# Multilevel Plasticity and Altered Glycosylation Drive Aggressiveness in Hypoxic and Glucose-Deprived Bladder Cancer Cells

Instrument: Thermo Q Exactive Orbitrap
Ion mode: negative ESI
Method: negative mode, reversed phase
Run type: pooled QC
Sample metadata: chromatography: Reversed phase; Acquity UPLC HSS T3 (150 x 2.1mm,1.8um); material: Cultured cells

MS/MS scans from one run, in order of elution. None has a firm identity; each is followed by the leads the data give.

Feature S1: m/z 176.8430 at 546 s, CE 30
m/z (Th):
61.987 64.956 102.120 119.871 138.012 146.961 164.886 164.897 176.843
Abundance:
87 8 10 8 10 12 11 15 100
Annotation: Reads as inorganic or metal-containing ion. Confidence 0.65.

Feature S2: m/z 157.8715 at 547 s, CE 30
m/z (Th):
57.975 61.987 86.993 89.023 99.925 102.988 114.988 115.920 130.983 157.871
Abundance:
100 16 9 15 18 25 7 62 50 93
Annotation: Reads as inorganic or metal-containing ion. Confidence 0.80. The spectrum may be mixed.

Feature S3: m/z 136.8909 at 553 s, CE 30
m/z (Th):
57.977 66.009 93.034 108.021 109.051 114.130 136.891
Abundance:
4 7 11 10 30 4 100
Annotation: Not annotated. The spectrum may be mixed.

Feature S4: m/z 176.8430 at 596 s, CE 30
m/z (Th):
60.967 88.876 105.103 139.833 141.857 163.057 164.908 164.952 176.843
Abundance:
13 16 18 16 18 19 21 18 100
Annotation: Reads as inorganic or metal-containing ion. Confidence 0.65.

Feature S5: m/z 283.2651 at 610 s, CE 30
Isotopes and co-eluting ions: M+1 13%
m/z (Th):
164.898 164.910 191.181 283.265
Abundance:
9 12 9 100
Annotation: Ion formula probably C18H35O2-.

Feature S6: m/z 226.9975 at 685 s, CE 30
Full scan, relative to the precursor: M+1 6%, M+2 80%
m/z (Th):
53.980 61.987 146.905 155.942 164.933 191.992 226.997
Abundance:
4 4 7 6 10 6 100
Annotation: Reads as inorganic or metal-containing ion. Confidence 0.65.

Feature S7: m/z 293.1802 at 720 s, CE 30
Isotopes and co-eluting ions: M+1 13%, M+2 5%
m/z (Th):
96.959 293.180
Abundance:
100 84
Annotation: The ion is C14H29O4S-. A better scan would help confirm this.

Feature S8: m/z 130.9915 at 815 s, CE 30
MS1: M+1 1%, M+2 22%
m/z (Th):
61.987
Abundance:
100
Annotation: Reads as inorganic or metal-containing ion. A better scan would help confirm this. Confidence 0.71.

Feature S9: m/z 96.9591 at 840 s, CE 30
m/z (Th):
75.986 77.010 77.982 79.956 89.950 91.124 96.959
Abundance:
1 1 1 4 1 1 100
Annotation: Reads as inorganic or metal-containing ion. Confidence 0.65.

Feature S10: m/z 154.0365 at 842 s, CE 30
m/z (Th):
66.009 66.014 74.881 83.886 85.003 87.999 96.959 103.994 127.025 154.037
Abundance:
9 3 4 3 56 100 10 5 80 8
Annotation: Ion formula probably C4H4N5O2-. Another ion of the same compound would help confirm this. The spectrum may be mixed.

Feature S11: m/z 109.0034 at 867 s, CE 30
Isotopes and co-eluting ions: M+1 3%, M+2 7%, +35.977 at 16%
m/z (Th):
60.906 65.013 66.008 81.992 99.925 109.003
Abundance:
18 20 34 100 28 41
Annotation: Mass differences fit HCN to 81.992, CO2 to 65.013.

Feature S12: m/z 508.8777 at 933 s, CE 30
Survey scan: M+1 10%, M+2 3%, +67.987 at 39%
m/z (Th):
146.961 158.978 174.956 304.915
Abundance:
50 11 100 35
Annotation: Reads as inorganic or metal-containing ion. Confidence 0.80.

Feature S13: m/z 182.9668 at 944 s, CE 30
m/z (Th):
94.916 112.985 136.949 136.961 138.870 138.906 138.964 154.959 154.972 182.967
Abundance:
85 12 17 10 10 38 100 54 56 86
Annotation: Reads as inorganic or metal-containing ion. Confidence 0.65. The spectrum may be mixed.

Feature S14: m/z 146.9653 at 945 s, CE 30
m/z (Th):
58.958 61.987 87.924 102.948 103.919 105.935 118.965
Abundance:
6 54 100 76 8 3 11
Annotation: Reads as inorganic or metal-containing ion. Confidence 0.80. The spectrum may be mixed.

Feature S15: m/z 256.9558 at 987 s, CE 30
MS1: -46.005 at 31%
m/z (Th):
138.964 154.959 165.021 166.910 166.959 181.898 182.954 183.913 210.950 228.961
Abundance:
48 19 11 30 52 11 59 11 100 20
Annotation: Reads as inorganic or metal-containing ion. Confidence 0.80.

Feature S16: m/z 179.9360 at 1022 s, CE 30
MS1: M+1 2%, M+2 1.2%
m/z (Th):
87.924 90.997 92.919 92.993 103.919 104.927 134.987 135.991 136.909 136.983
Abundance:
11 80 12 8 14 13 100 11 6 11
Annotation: Reads as inorganic or metal-containing ion. Confidence 0.80.

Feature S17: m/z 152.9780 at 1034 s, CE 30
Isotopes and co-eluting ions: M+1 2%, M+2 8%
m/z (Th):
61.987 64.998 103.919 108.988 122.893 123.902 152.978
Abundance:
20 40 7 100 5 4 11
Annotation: Reads as inorganic or metal-containing ion. Confidence 0.80.

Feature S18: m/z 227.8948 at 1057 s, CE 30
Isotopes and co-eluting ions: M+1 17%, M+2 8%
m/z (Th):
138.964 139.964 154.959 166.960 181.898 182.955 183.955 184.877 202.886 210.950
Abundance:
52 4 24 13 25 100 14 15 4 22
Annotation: Ion formula probably C6H2Cl4N-. Some main peaks are unassigned, so the spectrum may be mixed.

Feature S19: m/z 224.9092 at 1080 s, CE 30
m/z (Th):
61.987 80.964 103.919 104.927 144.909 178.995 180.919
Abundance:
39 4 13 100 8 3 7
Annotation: Reads as inorganic or metal-containing ion. Confidence 0.80.
